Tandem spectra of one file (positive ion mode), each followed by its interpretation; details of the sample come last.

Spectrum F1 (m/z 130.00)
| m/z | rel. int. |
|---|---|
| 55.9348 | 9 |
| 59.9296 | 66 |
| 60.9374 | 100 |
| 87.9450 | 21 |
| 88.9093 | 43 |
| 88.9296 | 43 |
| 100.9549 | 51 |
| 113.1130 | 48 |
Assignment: Reads as inorganic or metal-containing ion. This scan alone may not settle the call. It comes off at 48 s.

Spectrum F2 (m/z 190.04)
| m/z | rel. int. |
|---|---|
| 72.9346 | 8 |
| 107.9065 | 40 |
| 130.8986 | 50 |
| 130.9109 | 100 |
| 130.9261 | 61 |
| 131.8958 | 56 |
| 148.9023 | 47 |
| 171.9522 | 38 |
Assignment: Reads as inorganic or metal-containing ion. This scan alone may not settle the call. It comes off at 50 s.

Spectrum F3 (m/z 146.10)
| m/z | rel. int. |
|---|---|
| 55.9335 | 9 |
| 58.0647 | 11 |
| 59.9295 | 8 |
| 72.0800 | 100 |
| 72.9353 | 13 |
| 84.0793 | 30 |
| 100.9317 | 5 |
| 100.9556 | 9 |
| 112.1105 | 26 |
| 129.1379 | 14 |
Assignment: Reads as inorganic or metal-containing ion. This scan alone may not settle the call. It comes off at 50 s.

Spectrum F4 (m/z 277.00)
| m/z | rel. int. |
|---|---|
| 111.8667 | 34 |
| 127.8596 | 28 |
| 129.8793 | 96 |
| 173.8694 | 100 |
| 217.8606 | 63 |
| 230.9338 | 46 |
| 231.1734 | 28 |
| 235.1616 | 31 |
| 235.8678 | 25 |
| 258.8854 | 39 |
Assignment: Reads as inorganic or metal-containing ion. It comes off at 51 s.

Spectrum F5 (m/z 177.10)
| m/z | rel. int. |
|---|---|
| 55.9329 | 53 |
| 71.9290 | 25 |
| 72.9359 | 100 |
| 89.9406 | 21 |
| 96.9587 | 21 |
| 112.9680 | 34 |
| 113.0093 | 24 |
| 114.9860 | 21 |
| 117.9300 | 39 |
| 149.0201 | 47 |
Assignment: Reads as inorganic or metal-containing ion. It comes off at 53 s.

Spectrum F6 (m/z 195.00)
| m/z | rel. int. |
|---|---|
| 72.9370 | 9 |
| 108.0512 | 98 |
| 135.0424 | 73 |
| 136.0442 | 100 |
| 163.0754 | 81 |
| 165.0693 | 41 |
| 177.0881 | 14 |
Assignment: Reads as inorganic or metal-containing ion. This scan alone may not settle the call. It comes off at 49 s.

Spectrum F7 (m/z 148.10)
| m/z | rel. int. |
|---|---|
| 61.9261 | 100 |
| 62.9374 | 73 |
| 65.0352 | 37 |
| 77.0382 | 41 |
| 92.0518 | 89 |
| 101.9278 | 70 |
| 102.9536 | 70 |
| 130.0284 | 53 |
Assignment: Reads as inorganic or metal-containing ion. It comes off at 50 s.

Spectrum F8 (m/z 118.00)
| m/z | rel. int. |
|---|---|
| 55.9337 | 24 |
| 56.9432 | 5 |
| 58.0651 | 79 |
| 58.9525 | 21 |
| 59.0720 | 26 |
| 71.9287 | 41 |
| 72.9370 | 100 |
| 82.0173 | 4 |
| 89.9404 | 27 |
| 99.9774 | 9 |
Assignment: Reads as inorganic or metal-containing ion. It comes off at 53 s.

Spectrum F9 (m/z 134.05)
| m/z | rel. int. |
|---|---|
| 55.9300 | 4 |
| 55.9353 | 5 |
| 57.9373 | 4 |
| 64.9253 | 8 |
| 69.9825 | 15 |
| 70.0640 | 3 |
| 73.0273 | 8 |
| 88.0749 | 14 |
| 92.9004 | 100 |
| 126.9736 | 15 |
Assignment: Reads as inorganic or metal-containing ion. This scan alone may not settle the call. It comes off at 53 s.

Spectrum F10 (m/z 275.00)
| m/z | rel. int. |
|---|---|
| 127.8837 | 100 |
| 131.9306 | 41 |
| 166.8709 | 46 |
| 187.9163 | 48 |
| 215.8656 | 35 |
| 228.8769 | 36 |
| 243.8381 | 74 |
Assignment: Reads as inorganic or metal-containing ion. This scan alone may not settle the call. It comes off at 49 s.

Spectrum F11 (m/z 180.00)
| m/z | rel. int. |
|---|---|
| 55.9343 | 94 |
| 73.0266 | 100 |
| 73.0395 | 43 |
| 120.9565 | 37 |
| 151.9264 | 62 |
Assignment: Reads as inorganic or metal-containing ion. This scan alone may not settle the call. It comes off at 49 s.

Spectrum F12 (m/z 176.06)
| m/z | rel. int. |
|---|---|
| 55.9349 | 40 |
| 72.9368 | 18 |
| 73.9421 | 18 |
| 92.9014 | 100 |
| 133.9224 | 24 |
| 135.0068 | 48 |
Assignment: Reads as inorganic or metal-containing ion. This scan alone may not settle the call. It comes off at 52 s.

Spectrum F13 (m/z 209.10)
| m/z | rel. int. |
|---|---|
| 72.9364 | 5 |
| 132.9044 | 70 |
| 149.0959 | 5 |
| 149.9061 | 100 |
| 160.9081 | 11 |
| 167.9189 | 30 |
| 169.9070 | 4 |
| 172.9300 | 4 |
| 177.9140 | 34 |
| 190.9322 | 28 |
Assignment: Reads as inorganic or metal-containing ion. The spectrum may be mixed. It comes off at 51 s.

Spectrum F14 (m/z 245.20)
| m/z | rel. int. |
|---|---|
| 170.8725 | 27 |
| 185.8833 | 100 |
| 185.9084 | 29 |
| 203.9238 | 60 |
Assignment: Reads as inorganic or metal-containing ion. This scan alone may not settle the call. It comes off at 49 s.

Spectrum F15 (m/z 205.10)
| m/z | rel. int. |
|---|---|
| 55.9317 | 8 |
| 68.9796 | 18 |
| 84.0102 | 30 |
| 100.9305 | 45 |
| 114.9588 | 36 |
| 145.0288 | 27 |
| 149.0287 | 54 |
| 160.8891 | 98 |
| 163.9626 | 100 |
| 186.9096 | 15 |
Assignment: Reads as inorganic or metal-containing ion. This scan alone may not settle the call. It comes off at 51 s.

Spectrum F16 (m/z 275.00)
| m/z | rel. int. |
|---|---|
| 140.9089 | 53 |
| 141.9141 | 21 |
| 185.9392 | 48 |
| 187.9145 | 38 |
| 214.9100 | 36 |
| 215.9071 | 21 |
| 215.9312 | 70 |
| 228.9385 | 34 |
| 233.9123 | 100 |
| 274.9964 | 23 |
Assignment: Reads as inorganic or metal-containing ion. This scan alone may not settle the call. It comes off at 52 s.

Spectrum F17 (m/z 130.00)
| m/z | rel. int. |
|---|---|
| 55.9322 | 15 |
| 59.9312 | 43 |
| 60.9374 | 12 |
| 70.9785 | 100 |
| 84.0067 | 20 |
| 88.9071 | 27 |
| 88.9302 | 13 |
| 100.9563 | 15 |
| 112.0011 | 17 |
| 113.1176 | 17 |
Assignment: Reads as inorganic or metal-containing ion. It comes off at 51 s.

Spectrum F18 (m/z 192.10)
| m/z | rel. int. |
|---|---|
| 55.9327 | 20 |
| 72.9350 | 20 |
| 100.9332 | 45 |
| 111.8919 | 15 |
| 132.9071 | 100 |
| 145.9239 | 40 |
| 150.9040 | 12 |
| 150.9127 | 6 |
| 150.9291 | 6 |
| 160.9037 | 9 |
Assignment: Reads as inorganic or metal-containing ion. It comes off at 53 s.

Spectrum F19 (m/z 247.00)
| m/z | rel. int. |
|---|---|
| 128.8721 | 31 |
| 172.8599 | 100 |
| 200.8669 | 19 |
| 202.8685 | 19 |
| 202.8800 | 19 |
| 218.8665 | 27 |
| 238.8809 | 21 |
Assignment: Reads as inorganic or metal-containing ion. It comes off at 49 s.

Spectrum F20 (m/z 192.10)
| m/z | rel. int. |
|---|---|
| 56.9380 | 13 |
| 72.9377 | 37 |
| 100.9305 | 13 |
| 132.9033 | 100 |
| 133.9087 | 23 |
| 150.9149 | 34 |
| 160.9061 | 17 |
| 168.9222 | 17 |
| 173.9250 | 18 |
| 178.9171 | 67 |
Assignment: Reads as inorganic or metal-containing ion. The spectrum may be mixed. It comes off at 50 s.

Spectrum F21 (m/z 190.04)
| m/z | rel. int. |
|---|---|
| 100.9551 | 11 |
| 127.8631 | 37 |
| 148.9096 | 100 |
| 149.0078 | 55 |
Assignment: Reads as inorganic or metal-containing ion. This scan alone may not settle the call. It comes off at 52 s.

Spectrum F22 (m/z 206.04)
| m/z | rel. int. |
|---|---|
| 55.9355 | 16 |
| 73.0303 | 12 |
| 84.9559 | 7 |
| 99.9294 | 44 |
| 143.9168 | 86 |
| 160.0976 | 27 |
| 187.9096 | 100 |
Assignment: Reads as inorganic or metal-containing ion. It comes off at 52 s.

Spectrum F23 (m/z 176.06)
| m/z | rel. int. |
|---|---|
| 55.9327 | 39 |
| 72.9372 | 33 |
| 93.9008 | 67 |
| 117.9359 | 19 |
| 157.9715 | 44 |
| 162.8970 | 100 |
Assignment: Reads as inorganic or metal-containing ion. This scan alone may not settle the call. It comes off at 50 s.

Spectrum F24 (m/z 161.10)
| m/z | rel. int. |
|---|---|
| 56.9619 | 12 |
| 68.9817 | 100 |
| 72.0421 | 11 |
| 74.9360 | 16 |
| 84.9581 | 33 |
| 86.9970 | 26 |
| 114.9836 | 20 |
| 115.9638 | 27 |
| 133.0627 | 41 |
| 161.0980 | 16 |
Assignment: Reads as inorganic or metal-containing ion. This scan alone may not settle the call. It comes off at 53 s.

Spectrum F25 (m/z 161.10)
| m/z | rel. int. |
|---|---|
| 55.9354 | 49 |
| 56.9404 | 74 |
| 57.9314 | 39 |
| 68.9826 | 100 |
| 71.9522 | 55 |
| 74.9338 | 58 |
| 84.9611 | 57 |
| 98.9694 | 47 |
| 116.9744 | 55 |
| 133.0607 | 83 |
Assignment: Reads as inorganic or metal-containing ion. This scan alone may not settle the call. It comes off at 51 s.

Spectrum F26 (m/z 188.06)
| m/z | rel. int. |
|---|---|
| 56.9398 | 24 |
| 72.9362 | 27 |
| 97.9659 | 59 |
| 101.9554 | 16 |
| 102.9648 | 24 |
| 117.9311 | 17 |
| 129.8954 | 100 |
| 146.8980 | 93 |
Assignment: Reads as inorganic or metal-containing ion. It comes off at 52 s.

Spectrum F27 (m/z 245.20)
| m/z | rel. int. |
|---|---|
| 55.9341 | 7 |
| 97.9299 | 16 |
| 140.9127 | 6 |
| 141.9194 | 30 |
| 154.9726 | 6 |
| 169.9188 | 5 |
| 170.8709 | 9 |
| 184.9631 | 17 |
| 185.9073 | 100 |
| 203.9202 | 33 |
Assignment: Reads as inorganic or metal-containing ion. It comes off at 51 s.

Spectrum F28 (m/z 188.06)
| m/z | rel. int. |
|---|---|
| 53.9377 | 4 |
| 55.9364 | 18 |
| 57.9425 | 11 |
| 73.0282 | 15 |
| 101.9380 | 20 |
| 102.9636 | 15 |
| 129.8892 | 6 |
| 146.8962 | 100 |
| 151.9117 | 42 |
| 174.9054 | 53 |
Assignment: Reads as inorganic or metal-containing ion. This scan alone may not settle the call. It comes off at 50 s.

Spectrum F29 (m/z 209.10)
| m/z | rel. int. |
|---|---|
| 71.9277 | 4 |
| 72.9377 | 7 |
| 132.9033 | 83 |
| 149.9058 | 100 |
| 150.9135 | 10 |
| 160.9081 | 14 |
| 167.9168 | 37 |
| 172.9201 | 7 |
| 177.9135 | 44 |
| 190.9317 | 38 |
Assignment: Reads as inorganic or metal-containing ion. It comes off at 49 s.

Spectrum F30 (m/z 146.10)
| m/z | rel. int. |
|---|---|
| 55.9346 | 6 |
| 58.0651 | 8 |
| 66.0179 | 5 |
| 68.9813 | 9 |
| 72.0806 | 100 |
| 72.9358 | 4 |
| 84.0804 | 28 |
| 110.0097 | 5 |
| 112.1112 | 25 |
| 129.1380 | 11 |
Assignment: Reads as inorganic or metal-containing ion. This scan alone may not settle the call. It comes off at 53 s.

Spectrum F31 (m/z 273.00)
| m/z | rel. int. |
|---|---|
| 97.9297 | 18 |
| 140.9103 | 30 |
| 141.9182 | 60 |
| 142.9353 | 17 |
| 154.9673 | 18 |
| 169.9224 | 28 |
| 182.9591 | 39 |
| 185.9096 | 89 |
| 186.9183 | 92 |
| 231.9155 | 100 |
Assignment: Reads as inorganic or metal-containing ion. It comes off at 52 s.

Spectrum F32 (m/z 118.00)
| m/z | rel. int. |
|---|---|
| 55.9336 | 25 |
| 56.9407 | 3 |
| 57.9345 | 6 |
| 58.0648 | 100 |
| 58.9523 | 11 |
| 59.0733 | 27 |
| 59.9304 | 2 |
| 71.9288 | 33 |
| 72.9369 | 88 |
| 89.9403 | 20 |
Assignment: Reads as inorganic or metal-containing ion. It comes off at 51 s.

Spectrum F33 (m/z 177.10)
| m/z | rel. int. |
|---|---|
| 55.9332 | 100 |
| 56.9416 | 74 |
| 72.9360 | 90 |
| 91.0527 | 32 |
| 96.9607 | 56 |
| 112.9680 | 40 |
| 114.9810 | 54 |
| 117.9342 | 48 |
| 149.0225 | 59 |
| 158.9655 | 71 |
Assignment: Reads as inorganic or metal-containing ion. It comes off at 51 s.

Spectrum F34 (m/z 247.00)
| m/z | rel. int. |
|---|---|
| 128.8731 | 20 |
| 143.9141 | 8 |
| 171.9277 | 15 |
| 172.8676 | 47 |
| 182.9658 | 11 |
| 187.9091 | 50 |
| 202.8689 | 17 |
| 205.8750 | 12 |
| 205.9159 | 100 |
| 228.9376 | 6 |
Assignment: Reads as inorganic or metal-containing ion. This scan alone may not settle the call. It comes off at 52 s.

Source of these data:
Organism or sample type: Mus musculus
Mass spectrometer: ABI Sciex 5600 TripleTOF
Preparation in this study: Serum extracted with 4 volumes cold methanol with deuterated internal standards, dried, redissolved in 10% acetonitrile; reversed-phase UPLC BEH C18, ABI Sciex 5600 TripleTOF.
Material: serum
Treatment: none (chow diet)
Genotype: wild type
Sample: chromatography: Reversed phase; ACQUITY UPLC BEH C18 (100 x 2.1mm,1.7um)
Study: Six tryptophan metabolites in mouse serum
